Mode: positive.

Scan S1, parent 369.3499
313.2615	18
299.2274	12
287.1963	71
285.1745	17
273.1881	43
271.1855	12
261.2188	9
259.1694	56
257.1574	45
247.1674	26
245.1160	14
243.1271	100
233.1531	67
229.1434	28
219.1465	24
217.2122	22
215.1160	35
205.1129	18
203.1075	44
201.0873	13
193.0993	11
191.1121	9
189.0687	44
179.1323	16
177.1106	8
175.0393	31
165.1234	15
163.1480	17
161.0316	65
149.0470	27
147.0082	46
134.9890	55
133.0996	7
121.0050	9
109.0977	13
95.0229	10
Composition C27H45+; not identified further. This scan alone may not settle the call. Much of the strong signal is not assigned to this ion. RT = 27.7 min

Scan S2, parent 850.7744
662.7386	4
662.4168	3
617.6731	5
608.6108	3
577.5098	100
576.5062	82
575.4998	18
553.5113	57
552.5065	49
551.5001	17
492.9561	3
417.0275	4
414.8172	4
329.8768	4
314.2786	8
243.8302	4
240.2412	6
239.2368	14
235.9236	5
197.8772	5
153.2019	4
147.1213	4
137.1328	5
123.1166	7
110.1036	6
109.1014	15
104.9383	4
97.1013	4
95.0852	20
Composition C53H102NO6+; not identified further. What was isolated is the M+2 isotope of that ion. RT = 27.8 min

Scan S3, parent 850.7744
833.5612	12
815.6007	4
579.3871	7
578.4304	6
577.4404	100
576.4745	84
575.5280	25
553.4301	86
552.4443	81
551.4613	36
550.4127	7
Ion formula probably C53H102NO6+. What was isolated is the M+2 isotope of that ion. RT = 27.8 min

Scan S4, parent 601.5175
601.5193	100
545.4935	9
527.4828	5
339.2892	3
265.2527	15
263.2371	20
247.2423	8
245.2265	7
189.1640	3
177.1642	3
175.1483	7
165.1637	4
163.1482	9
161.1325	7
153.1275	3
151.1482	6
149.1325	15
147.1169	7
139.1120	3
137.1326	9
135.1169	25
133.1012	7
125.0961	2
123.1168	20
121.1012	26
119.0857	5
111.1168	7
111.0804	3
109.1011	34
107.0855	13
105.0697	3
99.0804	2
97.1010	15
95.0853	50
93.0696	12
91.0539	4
Ion formula probably C39H69O4+. RT = 27.8 min.
Peak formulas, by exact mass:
601.5193 C39H69O4+ (precursor)
545.4935 C36H65O3+ (C3H4O lost)
527.4828 C36H63O2+ (C3H6O2 lost)
339.2892 C21H39O3+
265.2527 C18H33O+
263.2371 C18H31O+
247.2423 C18H31+
245.2265 C18H29+
189.1640 C14H21+
177.1642 C13H21+
175.1483 C13H19+
165.1637 C12H21+
163.1482 C12H19+
161.1325 C12H17+
153.1275 C10H17O+
151.1482 C11H19+
149.1325 C11H17+
147.1169 C11H15+
139.1120 C9H15O+
137.1326 C10H17+
135.1169 C10H15+
133.1012 C10H13+
125.0961 C8H13O+
123.1168 C9H15+
121.1012 C9H13+
119.0857 C9H11+
111.1168 C8H15+
111.0804 C7H11O+
109.1011 C8H13+
107.0855 C8H11+
105.0697 C8H9+
99.0804 C6H11O+
97.1010 C7H13+
95.0853 C7H11+
93.0696 C7H9+
91.0539 C7H7+

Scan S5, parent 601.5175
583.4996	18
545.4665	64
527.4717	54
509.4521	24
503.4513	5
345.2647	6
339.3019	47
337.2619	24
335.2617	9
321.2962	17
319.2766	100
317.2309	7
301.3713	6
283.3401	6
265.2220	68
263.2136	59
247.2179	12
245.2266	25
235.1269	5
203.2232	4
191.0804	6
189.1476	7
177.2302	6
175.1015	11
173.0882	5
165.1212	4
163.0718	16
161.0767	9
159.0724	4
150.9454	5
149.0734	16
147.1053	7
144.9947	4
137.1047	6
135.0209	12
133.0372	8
Ion formula probably C39H69O4+. This scan alone may not settle the call. Much of the strong signal is not assigned to this ion. RT = 27.8 min

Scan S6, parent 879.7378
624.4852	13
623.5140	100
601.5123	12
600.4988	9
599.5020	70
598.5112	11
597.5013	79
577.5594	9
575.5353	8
Composition C55H100NaO6+; not identified further. This scan alone may not settle the call. RT = 27.8 min

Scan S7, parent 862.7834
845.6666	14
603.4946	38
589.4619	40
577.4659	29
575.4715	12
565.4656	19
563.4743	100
Composition C54H104NO6+; not identified further. This scan alone may not settle the call. Much of the strong signal is not assigned to this ion. RT = 27.8 min

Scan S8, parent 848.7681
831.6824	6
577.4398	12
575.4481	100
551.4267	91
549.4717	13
Composition C53H102NO6+; not identified further. This scan alone may not settle the call. Much of the strong signal is not assigned to this ion. RT = 27.8 min

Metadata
Organism or sample type: Homo sapiens
Acquired on: LTQ Velos ETD
Sample metadata: method: LC-MS/MS lipidomics positive mode; clinical group: undiagnosed disease network participant (proband or relative); material: blood plasma
Title: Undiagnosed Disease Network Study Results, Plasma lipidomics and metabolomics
